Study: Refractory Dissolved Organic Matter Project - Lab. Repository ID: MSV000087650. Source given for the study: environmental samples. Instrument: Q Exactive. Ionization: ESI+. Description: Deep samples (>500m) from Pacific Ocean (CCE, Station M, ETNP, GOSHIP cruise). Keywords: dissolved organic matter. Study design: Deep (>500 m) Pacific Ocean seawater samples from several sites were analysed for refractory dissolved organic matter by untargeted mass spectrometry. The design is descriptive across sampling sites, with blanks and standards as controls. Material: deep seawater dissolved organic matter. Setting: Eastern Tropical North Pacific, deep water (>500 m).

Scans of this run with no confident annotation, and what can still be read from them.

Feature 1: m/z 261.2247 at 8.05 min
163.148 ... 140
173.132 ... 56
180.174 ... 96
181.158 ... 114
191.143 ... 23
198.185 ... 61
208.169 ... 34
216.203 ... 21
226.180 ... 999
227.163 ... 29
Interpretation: Not annotated.

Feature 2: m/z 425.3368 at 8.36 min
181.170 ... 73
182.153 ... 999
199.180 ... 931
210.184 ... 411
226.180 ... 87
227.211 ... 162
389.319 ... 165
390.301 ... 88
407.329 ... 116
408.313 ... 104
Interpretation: Ranked ion formulas (unconfirmed): C24H45N2O4+ 0.95. If right, neutral C24H44N2O4, [M+H]+. If C24H45N2O4+: assigned ions: 227.211 C13H27N2O+, 226.180 C13H24NO2+, 210.184 C13H24NO+, 199.180 C11H23N2O+, 182.153 C11H20NO+, 181.170 C11H21N2+.

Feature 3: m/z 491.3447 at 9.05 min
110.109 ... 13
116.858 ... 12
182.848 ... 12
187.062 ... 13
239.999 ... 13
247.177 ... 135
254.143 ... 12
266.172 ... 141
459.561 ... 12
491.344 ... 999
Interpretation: C26H48N2NaO5+; most likely C26H48N2O5 as [M+Na]+. No structure assigned. A better scan would help confirm this. Confidence 0.90.
Peak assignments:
  247.177 C13H24N2NaO+
  266.172 C13H25NNaO3+
  491.344 C26H48N2NaO5+ (precursor)

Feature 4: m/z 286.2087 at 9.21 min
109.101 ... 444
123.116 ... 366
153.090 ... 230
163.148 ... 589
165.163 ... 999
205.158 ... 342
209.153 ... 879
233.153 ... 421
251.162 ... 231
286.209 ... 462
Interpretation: No annotation.

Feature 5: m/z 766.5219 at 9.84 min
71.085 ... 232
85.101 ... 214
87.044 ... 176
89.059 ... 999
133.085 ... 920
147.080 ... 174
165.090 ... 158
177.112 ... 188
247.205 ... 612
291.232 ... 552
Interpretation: Fragments with one fitting formula: 165.090 C10H13O2+, 133.085 C6H13O3+, 89.059 C4H9O2+, 87.044 C4H7O2+, 85.101 C6H13+, 71.085 C5H11+. Commonly read as 133.085 (polyethylene glycol unit), 89.059 (polyethylene glycol unit), though other structures fit.

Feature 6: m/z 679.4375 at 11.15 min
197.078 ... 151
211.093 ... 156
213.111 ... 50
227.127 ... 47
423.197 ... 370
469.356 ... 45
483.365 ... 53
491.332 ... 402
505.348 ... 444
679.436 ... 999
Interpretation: Best ion formula, uncertain: C36H64NaO10+.
Peak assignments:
  197.078 C8H14NaO4+
  211.093 C9H16NaO4+
  213.111 C11H17O4+
  227.127 C12H19O4+
  423.197 C20H32NaO8+
  483.365 C28H51O6+
  491.332 C27H48NaO6+
  505.348 C28H50NaO6+
  679.436 C36H64NaO10+ (precursor)

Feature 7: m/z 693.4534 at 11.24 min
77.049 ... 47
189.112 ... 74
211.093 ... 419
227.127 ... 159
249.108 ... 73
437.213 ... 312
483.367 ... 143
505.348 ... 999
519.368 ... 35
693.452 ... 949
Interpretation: Best ion formula, uncertain: C37H66NaO10+.
Peak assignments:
  189.112 C9H17O4+
  211.093 C9H16NaO4+
  227.127 C12H19O4+
  249.108 C12H18NaO4+
  437.213 C21H34NaO8+
  483.367 C28H51O6+
  505.348 C28H50NaO6+
  693.452 C37H66NaO10+ (precursor)

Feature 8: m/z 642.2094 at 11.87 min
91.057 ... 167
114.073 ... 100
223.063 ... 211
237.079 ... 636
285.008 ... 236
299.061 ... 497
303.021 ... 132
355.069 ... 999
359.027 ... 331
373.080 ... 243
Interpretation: Reads as siloxane background ion. Confidence 0.95.

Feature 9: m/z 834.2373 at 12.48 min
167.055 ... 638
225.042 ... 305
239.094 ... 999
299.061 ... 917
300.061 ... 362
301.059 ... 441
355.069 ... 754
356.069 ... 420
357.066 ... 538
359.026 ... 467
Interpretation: Unassigned.

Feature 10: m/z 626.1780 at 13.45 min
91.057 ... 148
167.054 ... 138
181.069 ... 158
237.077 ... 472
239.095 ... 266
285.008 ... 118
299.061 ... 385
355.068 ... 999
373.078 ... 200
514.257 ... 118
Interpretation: Reads as siloxane background ion. Confidence 0.95.
